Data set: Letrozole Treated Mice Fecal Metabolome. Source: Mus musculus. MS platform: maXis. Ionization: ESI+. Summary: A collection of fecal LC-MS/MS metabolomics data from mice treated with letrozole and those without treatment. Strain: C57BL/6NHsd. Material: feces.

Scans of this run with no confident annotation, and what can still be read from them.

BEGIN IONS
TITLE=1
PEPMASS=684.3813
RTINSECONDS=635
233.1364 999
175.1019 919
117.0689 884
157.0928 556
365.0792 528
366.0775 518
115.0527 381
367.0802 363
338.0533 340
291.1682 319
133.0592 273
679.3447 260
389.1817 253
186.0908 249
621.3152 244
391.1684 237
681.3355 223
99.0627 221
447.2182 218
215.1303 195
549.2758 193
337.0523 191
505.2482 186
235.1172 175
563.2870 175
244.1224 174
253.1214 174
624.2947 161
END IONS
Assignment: Fragments with one fitting formula: 117.0689 C9H9+, 115.0527 C9H7+.

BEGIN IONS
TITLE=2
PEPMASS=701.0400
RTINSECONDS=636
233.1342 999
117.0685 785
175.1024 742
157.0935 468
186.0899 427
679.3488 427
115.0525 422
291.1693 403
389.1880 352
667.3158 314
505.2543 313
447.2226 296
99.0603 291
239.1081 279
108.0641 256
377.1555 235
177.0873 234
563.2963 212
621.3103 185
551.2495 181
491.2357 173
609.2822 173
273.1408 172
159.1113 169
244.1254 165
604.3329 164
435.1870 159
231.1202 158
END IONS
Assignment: Fragments with one fitting formula: 117.0685 C9H9+, 115.0525 C9H7+, 108.0641 C3H10NO3+.

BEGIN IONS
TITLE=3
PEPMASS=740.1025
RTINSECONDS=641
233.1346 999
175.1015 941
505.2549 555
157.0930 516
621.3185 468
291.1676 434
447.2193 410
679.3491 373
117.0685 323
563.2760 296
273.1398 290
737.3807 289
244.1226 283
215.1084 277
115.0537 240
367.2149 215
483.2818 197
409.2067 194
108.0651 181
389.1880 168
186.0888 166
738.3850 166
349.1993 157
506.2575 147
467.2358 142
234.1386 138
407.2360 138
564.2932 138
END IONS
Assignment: Fragments with one fitting formula: 117.0685 C9H9+, 115.0537 C9H7+, 108.0651 C3H10NO3+.

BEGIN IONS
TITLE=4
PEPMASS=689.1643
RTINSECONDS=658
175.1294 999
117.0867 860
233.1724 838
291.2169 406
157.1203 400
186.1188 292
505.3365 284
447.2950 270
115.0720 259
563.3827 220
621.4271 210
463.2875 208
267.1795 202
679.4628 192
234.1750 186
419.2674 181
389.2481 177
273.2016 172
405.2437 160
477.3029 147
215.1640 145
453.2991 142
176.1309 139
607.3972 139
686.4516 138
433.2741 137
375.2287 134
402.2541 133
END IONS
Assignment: Unassigned.

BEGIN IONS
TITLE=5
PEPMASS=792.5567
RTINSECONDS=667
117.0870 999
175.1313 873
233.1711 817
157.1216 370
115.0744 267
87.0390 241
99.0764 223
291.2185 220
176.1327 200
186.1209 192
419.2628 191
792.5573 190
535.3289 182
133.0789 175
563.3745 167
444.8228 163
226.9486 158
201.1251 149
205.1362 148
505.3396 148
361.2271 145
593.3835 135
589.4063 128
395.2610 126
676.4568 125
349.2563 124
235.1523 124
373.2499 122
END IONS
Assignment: Fragments with one fitting formula: 157.1216 C9H17O2+.

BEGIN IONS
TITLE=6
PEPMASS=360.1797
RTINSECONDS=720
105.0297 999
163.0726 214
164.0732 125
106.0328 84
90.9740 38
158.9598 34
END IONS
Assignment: Best ion formula, uncertain: C20H26NO5+. This spectrum alone may not be enough to confirm it. Much of the strong signal is not assigned to this ion.

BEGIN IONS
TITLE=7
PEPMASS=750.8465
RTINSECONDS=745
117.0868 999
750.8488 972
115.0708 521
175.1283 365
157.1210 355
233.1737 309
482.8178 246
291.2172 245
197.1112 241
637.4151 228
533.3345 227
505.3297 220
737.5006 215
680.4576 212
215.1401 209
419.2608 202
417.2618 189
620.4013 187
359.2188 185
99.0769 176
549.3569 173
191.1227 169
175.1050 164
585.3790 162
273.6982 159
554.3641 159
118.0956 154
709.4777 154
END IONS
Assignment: Fragments with one fitting formula: 157.1210 C9H17O2+, 118.0956 C4H12N3O+.

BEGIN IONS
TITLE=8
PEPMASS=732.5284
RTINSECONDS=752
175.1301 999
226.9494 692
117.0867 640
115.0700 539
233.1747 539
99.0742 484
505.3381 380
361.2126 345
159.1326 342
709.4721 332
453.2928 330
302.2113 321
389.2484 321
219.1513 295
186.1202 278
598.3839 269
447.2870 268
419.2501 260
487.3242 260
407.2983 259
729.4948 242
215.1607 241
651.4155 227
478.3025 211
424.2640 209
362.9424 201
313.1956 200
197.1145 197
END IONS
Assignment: Unknown.

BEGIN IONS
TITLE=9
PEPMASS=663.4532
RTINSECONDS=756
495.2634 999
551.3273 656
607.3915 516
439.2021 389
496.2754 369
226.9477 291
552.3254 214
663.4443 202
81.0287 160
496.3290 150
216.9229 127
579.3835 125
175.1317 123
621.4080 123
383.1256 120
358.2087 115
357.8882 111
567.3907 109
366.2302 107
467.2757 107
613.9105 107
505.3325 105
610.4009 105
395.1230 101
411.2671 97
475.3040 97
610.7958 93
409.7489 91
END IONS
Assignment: Tentatively Tris(2,4-di-tert-butylphenyl)phosphate, CC(C)(C)c1ccc(OP(=O)(Oc2ccc(C(C)(C)C)cc2C(C)(C)C)Oc2ccc(C(C)(C)C)cc2C(C)(C)C)c(C(C)(C)C)c1 or a related isomer (C42H63O4P, [M+H]+).

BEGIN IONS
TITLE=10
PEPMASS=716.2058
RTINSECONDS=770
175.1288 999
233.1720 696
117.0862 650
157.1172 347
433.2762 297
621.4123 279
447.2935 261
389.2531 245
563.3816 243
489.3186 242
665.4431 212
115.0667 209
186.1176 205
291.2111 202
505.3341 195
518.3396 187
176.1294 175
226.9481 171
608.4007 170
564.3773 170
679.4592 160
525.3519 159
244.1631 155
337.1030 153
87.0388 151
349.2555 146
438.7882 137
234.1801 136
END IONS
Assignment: Unknown.

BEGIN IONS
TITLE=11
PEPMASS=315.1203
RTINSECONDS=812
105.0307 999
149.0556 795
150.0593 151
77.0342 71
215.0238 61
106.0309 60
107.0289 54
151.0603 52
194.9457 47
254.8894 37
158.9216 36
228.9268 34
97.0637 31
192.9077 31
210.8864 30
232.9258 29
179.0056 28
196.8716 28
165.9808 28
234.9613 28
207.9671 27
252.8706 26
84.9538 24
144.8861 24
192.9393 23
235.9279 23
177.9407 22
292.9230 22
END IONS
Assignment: The ion is C18H19O5+. Much of the strong signal is not assigned to this ion.
